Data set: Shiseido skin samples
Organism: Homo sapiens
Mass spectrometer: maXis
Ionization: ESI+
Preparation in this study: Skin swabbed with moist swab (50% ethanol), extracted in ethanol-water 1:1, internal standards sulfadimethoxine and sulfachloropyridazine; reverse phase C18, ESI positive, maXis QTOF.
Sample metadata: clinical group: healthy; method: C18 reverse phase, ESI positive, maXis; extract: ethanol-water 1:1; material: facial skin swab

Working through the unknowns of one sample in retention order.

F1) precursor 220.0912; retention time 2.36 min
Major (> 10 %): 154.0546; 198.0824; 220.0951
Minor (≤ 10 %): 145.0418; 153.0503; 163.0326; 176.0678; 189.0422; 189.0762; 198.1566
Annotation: No formula scored well. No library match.

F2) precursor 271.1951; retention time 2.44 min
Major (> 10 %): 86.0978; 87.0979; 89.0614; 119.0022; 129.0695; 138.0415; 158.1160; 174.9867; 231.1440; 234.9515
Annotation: Low-mass fragments fit 89.0614 C4H9O2+, 86.0978 C5H12N+. No formula scored well. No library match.

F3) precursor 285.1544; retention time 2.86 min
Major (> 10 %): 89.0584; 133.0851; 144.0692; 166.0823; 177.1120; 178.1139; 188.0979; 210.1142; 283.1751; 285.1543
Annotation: Low-mass fragments fit 89.0584 C4H9O2+. No formula scored well. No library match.

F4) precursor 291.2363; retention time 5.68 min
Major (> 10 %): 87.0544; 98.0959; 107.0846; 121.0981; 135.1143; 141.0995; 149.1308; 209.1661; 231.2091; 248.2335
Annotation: Low-mass fragments fit 98.0959 C6H12N+, 87.0544 C3H7N2O+. No formula scored well. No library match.

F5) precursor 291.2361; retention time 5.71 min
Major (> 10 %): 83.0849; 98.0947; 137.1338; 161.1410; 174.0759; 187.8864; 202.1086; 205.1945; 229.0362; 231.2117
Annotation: Low-mass fragments fit 137.1338 C10H17+, 98.0947 C6H12N+, 83.0849 C6H11+. No formula scored well. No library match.

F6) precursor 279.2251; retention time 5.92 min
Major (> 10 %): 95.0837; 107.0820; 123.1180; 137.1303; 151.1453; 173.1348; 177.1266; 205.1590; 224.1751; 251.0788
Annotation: No formula scored well. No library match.

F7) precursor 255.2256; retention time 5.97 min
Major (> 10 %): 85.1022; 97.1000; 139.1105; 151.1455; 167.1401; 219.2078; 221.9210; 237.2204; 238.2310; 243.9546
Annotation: No formula scored well. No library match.

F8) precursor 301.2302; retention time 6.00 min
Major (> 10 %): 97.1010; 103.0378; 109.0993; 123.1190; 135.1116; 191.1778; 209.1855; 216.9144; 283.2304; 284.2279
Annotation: Low-mass fragments fit 97.1010 C7H13+. No formula scored well. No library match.

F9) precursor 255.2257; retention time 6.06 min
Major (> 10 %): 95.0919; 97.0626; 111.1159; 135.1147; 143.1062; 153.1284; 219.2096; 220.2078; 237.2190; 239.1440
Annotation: No formula scored well. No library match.

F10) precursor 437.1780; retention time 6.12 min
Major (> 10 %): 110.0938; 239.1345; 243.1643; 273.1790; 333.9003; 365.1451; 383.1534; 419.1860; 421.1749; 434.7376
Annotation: No formula scored well. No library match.

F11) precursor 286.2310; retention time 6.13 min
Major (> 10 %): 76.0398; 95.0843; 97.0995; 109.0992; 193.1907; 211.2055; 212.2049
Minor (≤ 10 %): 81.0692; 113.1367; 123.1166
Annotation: Low-mass fragments fit 97.0995 C7H13+, 76.0398 C2H6NO2+. No formula scored well. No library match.

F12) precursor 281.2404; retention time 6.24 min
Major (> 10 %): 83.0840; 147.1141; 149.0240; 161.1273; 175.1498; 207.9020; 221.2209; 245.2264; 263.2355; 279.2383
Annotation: Neutral losses: C2H4O2 to 221.2209. No formula scored well. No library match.

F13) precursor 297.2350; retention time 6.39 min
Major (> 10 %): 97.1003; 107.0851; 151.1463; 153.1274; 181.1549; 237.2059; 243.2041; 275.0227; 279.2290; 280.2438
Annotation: Best ion formula, uncertain: C18H31O3+. What was isolated is the M+2 isotope of that ion.

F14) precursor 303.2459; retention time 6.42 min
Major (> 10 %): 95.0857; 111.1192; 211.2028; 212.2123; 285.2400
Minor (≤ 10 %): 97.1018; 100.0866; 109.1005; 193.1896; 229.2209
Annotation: Low-mass fragments fit 97.1018 C7H13+. No formula scored well. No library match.

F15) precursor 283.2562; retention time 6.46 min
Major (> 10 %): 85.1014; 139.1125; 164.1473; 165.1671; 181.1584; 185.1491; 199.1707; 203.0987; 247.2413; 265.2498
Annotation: No formula scored well. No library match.

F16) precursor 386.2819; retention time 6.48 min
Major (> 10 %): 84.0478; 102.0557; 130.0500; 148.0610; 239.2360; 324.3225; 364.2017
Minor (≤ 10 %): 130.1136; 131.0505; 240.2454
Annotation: Low-mass fragments fit 102.0557 C4H8NO2+. No formula scored well. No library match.

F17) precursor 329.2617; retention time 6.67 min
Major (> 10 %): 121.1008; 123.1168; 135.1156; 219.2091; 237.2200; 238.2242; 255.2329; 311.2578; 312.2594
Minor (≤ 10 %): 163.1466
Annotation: No formula scored well. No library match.

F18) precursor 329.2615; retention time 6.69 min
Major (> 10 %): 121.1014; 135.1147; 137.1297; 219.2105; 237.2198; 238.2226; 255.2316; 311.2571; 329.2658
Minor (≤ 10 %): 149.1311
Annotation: No formula scored well. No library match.

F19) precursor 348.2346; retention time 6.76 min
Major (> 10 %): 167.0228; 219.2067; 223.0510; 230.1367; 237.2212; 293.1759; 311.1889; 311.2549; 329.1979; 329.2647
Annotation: No formula scored well. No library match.

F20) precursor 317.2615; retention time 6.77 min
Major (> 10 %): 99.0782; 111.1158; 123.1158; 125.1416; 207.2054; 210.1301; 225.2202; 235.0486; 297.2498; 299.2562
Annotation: Low-mass fragments fit 111.1158 C8H15+. No formula scored well. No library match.

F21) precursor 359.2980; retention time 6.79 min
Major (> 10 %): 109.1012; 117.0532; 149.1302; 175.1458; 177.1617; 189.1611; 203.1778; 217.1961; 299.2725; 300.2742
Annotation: Low-mass fragments fit 117.0532 C5H9O3+. Candidate ion formulas, none certain: C24H39O2+ (52% of fragment height). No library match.

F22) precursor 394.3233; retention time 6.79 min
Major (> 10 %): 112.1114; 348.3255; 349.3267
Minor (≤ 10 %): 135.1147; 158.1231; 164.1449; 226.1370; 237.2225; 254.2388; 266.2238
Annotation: Low-mass fragments fit 164.1449 C11H18N+, 112.1114 C7H14N+. No formula scored well. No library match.

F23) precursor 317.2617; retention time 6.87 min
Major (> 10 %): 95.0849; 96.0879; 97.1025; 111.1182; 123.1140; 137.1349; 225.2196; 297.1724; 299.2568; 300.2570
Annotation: Low-mass fragments fit 111.1182 C8H15+, 97.1025 C7H13+. No formula scored well. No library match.

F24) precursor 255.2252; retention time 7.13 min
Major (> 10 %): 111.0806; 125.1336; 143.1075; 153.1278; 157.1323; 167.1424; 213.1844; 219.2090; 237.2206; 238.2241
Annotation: No formula scored well. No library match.

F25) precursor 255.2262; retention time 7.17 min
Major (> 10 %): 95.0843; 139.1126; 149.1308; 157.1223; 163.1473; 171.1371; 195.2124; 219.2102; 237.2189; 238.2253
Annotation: No formula scored well. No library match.

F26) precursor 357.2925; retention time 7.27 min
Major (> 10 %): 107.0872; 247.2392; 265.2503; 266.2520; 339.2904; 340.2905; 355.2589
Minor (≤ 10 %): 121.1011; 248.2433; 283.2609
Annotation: Low-mass fragments fit 107.0872 C8H11+. No formula scored well. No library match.

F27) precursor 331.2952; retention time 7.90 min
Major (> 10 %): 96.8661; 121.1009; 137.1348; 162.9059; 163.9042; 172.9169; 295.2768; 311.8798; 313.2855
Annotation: Neutral losses: H2O to 313.2855, 2 H2O to 295.2768. No formula scored well. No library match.

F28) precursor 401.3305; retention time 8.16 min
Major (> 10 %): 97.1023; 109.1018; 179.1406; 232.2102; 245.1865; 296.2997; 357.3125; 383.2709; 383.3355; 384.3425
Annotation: Low-mass fragments fit 109.1018 C8H13+, 97.1023 C7H13+. No formula scored well. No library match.

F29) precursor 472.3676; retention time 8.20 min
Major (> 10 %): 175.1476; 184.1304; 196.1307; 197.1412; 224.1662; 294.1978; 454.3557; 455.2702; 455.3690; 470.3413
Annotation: Neutral losses: H2O to 454.3557. No formula scored well. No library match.

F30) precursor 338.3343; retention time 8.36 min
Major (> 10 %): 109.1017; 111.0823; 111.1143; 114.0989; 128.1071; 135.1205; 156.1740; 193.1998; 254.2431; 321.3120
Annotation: Low-mass fragments fit 111.0823 C7H11O+. No formula scored well. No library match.

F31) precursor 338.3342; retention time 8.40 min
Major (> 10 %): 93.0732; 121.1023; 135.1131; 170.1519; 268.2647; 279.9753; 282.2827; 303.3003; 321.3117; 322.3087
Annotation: Low-mass fragments fit 121.1023 C9H13+. No formula scored well. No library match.

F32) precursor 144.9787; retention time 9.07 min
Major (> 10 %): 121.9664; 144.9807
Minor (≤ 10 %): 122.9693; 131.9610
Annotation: Reads as inorganic or metal-containing ion. This scan alone may not settle the call.

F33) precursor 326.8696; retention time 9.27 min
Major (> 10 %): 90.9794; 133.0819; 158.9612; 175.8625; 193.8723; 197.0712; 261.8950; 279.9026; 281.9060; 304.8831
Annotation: Reads as inorganic or metal-containing ion. This scan alone may not settle the call.

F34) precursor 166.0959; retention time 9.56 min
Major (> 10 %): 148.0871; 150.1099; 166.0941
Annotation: Best ion formula, uncertain: C8H12N3O+. This scan alone may not settle the call.
